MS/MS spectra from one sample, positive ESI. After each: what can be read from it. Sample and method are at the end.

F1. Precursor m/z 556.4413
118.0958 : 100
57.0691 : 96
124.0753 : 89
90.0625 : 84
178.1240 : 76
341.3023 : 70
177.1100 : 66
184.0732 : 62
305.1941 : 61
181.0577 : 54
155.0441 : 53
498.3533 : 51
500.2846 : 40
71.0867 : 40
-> Fragments with one fitting formula: 155.0441 C6H7N2O3+, 57.0691 C4H9+. No confident formula. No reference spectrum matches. It comes off at 87 s.

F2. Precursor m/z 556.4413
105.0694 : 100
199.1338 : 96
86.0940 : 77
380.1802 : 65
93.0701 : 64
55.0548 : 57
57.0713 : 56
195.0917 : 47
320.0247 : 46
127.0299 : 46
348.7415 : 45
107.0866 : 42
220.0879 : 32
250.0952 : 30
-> Ion formula probably C28H62NO9+. A better scan would help confirm this. It comes off at 87 s.

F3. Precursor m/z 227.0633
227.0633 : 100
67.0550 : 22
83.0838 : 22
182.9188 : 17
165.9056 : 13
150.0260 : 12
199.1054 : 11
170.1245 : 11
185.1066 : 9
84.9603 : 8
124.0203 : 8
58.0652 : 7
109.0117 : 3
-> Ion formula probably C13H11N2S+. It comes off at 88 s.

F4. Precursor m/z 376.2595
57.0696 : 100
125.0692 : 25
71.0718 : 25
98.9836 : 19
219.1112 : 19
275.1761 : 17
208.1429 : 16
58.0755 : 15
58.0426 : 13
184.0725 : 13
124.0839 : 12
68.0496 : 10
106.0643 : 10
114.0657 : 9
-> Ion formula probably C21H34N3O3+. It comes off at 89 s.

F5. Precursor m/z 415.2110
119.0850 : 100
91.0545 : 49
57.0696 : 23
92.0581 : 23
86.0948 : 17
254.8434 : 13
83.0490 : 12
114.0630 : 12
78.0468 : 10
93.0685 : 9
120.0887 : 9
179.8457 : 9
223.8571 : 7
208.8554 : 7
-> Fragments with one fitting formula: 119.0850 C9H11+, 91.0545 C7H7+, 57.0696 C4H9+. Commonly read as 91.0545 (benzyl or tropylium), though other structures fit. No confident formula. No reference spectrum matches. It comes off at 90 s.

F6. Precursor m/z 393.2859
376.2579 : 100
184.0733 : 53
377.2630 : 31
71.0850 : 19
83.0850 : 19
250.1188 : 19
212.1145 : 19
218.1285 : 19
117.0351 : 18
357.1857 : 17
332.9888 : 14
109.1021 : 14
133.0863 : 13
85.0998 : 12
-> Losses from the precursor: NH3 to 376.2579. Fragments with one fitting formula: 133.0863 C6H13O3+, 83.0850 C6H11+, 71.0850 C5H11+. No confident formula. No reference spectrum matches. It comes off at 90 s.

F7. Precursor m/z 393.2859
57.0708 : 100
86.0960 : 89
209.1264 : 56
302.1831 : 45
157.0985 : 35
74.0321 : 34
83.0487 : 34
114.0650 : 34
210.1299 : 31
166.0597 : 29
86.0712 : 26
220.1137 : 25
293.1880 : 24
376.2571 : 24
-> Ion formula probably C21H37N4O3+. This ion alone may not settle the call. It comes off at 90 s.

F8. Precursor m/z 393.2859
57.0703 : 100 (C4H9+)
98.9852 : 27
81.0699 : 26 (C6H9+)
124.9975 : 20 (C4HN2O3+)
57.0058 : 17
91.0514 : 16
219.1101 : 14
86.0940 : 14
55.0551 : 12 (C4H7+)
260.8600 : 12
53.0389 : 12 (C4H5+)
104.1062 : 12 (C5H14NO+)
110.0666 : 11
79.0533 : 10 (C6H7+)
-> Tentatively CC(C)(C)C(=O)Nc1cc(NC(=O)C(C)(C)C)cc(NC(=O)C(C)(C)C)c1 (C21H33N3O3, [M+NH4]+). A better scan would help confirm this. It comes off at 90 s.
Structure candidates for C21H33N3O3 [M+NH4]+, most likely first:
CC(C)(C)C(=O)Nc1cc(NC(=O)C(C)(C)C)cc(NC(=O)C(C)(C)C)c1, p=65%
CC(C)(C)C(=O)Nc1cccc(NC(=O)C(C)(C)C)c1NC(=O)C(C)(C)C, p=3%
other, p=32%

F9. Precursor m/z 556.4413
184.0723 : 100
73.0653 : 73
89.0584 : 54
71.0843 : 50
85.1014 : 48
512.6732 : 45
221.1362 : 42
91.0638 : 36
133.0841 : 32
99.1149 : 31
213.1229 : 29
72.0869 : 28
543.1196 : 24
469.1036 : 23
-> Fragments with one fitting formula: 85.1014 C6H13+, 73.0653 C4H9O+. No confident formula. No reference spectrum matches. It comes off at 90 s.

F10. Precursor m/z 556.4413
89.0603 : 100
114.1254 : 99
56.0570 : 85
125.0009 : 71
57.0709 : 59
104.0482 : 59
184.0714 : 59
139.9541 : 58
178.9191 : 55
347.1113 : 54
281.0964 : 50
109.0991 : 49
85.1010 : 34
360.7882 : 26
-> Fragments with one fitting formula: 89.0603 C4H9O2+, 85.1010 C6H13+. Commonly read as 89.0603 (polyethylene glycol unit), though other structures fit. No confident formula. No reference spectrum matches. It comes off at 91 s.

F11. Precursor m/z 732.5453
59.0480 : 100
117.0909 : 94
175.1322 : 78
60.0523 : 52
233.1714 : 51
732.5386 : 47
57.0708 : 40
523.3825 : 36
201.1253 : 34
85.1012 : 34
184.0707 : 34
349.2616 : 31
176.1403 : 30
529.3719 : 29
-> Fragments with one fitting formula: 85.1012 C6H13+. No confident formula. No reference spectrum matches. It comes off at 91 s.

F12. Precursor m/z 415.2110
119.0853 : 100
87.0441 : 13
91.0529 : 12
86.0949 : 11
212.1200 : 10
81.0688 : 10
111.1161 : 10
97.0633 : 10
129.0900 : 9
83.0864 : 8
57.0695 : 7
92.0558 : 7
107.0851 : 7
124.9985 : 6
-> Fragments with one fitting formula: 119.0853 C9H11+, 111.1161 C8H15+, 107.0851 C8H11+, 87.0441 C4H7O2+, 57.0695 C4H9+. No confident formula. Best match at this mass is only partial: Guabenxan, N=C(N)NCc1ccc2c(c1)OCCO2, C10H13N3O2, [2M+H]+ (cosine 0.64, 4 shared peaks). It comes off at 91 s.

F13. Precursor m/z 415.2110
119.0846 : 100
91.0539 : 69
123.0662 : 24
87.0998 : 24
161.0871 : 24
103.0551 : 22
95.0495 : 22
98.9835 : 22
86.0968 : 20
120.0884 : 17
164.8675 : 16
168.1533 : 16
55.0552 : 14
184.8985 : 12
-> Fragments with one fitting formula: 119.0846 C9H11+, 95.0495 C6H7O+, 91.0539 C7H7+, 86.0968 C5H12N+. Commonly read as 91.0539 (benzyl or tropylium), 86.0968 (leucine or isoleucine immonium), though other structures fit. No confident formula. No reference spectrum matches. It comes off at 91 s.

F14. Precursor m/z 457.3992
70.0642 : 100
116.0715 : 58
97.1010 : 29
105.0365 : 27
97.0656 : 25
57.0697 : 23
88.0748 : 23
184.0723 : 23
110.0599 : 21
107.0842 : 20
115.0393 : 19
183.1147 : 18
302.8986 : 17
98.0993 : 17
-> Fragments with one fitting formula: 115.0393 C5H7O3+, 97.1010 C7H13+, 97.0656 C6H9O+, 88.0748 C4H10NO+, 70.0642 C4H8N+, 57.0697 C4H9+. Commonly read as 70.0642 (proline immonium), though other structures fit. No confident formula. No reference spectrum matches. It comes off at 92 s.

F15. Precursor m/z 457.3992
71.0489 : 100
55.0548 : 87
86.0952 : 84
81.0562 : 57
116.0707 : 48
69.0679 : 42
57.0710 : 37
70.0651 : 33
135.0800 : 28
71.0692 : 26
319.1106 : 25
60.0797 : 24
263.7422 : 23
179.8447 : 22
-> Fragments with one fitting formula: 116.0707 C5H10NO2+, 70.0651 C4H8N+, 55.0548 C4H7+. Commonly read as 70.0651 (proline immonium), though other structures fit. No confident formula. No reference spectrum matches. It comes off at 92 s.

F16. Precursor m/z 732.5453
59.0495 : 100 (C3H7O+)
89.0574 : 21
70.0657 : 15
60.0510 : 14
117.0441 : 12
117.0896 : 11
405.3438 : 11
114.0668 : 10
133.0852 : 10 (C6H13O3+)
129.0461 : 9
131.0832 : 8
291.2292 : 8
315.1553 : 7
284.1135 : 7 (C13H18NO6+)
-> [M+NH4]+ of C36H74O13, probably PPG (12), CC(O)COC(C)COC(C)COC(C)COC(C)COC(C)COC(C)COC(C)COC(C)COC(C)COC(C)COC(C)CO. It comes off at 92 s.
Structure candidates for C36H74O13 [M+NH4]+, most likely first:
PPG (12), CC(O)COC(C)COC(C)COC(C)COC(C)COC(C)COC(C)COC(C)COC(C)COC(C)COC(C)COC(C)CO, p=85%
other, p=15%

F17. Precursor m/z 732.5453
59.0491 : 100 (C3H7O+)
57.0329 : 15 (C3H5O+)
61.0536 : 13
238.0911 : 9 (C8H16NO7+)
97.0631 : 8
133.1006 : 7 (C10H13+)
184.0721 : 6
154.0853 : 5 (C8H12NO2+)
385.7385 : 5
127.0327 : 5
424.3749 : 5
-> Tentatively PPG (12), CC(O)COC(C)COC(C)COC(C)COC(C)COC(C)COC(C)COC(C)COC(C)COC(C)COC(C)COC(C)CO (C36H74O13, [M+NH4]+). A better scan would help confirm this. It comes off at 92 s.
Structure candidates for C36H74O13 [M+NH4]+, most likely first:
PPG (12), CC(O)COC(C)COC(C)COC(C)COC(C)COC(C)COC(C)COC(C)COC(C)COC(C)COC(C)COC(C)CO, p=50%
other, p=50%

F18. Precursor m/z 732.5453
117.0908 : 100 (C6H13O2+)
233.1748 : 67 (C12H25O4+)
175.1315 : 55
59.0498 : 45 (C3H7O+)
732.5450 : 31 (precursor)
291.2128 : 26
234.1757 : 19
441.2643 : 19
158.1240 : 18
173.1169 : 17 (C9H17O3+)
334.1143 : 17
57.0336 : 16 (C3H5O+)
177.1147 : 13 (C11H15NO+•)
497.5925 : 11
-> Tentatively PPG (12), CC(O)COC(C)COC(C)COC(C)COC(C)COC(C)COC(C)COC(C)COC(C)COC(C)COC(C)COC(C)CO (C36H74O13, [M+NH4]+). Likely class: Organooxygen compounds. It comes off at 93 s.
Structure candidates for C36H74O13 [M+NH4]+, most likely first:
PPG (12), CC(O)COC(C)COC(C)COC(C)COC(C)COC(C)COC(C)COC(C)COC(C)COC(C)COC(C)COC(C)CO, p=54%
other, p=46%

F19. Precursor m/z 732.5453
59.0492 : 100 (C3H7O+)
86.0960 : 31
87.0995 : 12
69.0714 : 12
133.0845 : 11
83.0848 : 10 (C6H11+)
57.0345 : 9
115.0739 : 9
112.0750 : 7
118.0931 : 7
304.9653 : 6
184.0704 : 4
-> Ion formula probably C36H78NO13+. It comes off at 93 s.

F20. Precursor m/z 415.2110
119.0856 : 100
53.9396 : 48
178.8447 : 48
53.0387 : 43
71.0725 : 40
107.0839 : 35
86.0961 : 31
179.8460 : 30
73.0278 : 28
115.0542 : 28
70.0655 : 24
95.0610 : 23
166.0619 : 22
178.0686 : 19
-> Fragments with one fitting formula: 119.0856 C9H11+, 115.0542 C9H7+, 95.0610 C5H7N2+, 86.0961 C5H12N+, 73.0278 C3H5O2+, 70.0655 C4H8N+, 53.0387 C4H5+. Commonly read as 70.0655 (proline immonium), though other structures fit. No confident formula. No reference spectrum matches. It comes off at 93 s.

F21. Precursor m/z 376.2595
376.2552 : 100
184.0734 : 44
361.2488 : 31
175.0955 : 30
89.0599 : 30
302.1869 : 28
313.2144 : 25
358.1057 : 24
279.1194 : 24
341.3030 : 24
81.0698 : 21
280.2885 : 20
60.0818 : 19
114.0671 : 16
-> Fragments with one fitting formula: 89.0599 C4H9O2+, 81.0698 C6H9+. Commonly read as 89.0599 (polyethylene glycol unit), though other structures fit. No confident formula. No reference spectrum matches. It comes off at 94 s.

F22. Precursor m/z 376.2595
57.0703 : 100 (C4H9+)
86.0948 : 20
75.0408 : 15
93.0686 : 15
125.0691 : 14
334.2769 : 13
252.1225 : 13
70.0649 : 12 (C4H8N+)
162.0995 : 11
136.0389 : 10 (C7H6NO2+)
67.0541 : 9 (C5H7+)
57.0334 : 7 (C3H5O+)
209.1246 : 6
124.9979 : 5 (C4HN2O3+)
-> C21H34N3O3+; most likely C21H33N3O3 as [M+H]+. No structure assigned. A better scan would help confirm this. It comes off at 94 s.
Structure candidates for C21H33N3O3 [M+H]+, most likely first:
CC(C)(C)C(=O)Nc1cc(NC(=O)C(C)(C)C)cc(NC(=O)C(C)(C)C)c1, p=19%
other, p=81%

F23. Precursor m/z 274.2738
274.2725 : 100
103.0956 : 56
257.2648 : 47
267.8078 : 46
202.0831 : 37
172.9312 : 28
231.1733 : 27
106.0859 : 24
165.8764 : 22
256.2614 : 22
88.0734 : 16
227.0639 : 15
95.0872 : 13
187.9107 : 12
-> Ion formula probably C16H36NO2+. Some main peaks are unassigned, so the spectrum may be mixed. It comes off at 94 s.

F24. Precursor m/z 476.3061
60.0799 : 100
86.0942 : 88
98.0604 : 87
104.1072 : 87
98.0818 : 61
59.0482 : 50 (C3H7O+)
121.0623 : 46
67.0541 : 43 (C5H7+)
309.7859 : 36
162.9468 : 35
124.9971 : 30
-> Ion formula C20H46NO11+; adduct and structure open. A better scan would help confirm this. It comes off at 95 s.

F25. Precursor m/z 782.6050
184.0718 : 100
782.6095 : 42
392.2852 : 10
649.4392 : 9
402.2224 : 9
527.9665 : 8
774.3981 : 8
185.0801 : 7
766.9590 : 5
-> Ion formula probably C45H85NO7P+. It comes off at 95 s.

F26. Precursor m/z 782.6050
184.0722 : 100
461.6803 : 31
183.1470 : 29
58.0655 : 29 (C3H8N+)
84.0824 : 27
124.9983 : 25
440.2562 : 21 (C23H39NO5P+)
89.0598 : 21
104.0490 : 20 (C7H6N+)
131.0851 : 14 (C10H11+)
212.1191 : 14
123.0839 : 13
168.0764 : 12
86.0969 : 11 (C5H12N+)
-> Ion formula probably C45H85NO7P+. It comes off at 95 s.

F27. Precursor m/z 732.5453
59.0490 : 100 (C3H7O+)
89.0594 : 30 (C4H9O2+ (piece *COC(C)CO))
451.1190 : 23
208.0946 : 23
57.0340 : 22 (C3H5O+)
157.1202 : 20
175.1281 : 17
176.1361 : 16
117.0912 : 14 (C6H13O2+)
302.8837 : 12
275.0934 : 12
646.2910 : 11
57.0686 : 9
184.0739 : 9
-> [M+NH4]+ of C36H74O13, probably PPG (12), CC(O)COC(C)COC(C)COC(C)COC(C)COC(C)COC(C)COC(C)COC(C)COC(C)COC(C)COC(C)CO. It comes off at 97 s.
Structure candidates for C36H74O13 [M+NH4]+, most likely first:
PPG (12), CC(O)COC(C)COC(C)COC(C)COC(C)COC(C)COC(C)COC(C)COC(C)COC(C)COC(C)COC(C)CO, p=87%
other, p=13%

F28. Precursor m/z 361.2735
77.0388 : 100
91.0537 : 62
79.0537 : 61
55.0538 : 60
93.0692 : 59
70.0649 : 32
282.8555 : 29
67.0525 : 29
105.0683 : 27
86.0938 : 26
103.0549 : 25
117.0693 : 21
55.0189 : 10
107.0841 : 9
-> Fragments with one fitting formula: 117.0693 C9H9+, 103.0549 C8H7+, 93.0692 C7H9+, 91.0537 C7H7+, 79.0537 C6H7+, 77.0388 C6H5+, 70.0649 C4H8N+, 55.0538 C4H7+. Commonly read as 91.0537 (benzyl or tropylium), 70.0649 (proline immonium), though other structures fit. No confident formula. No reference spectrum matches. It comes off at 98 s.

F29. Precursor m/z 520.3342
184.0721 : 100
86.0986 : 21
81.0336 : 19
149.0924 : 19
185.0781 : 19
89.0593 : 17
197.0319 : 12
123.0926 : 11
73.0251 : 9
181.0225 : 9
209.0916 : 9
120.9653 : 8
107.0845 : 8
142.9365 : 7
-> Fragments with one fitting formula: 89.0593 C4H9O2+, 81.0336 C5H5O+. Commonly read as 89.0593 (polyethylene glycol unit), though other structures fit. No confident formula. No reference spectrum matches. It comes off at 99 s.

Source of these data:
Organism or sample type: Tunicata
Instrument: 6545 Q-TOF LC/MS
Preparation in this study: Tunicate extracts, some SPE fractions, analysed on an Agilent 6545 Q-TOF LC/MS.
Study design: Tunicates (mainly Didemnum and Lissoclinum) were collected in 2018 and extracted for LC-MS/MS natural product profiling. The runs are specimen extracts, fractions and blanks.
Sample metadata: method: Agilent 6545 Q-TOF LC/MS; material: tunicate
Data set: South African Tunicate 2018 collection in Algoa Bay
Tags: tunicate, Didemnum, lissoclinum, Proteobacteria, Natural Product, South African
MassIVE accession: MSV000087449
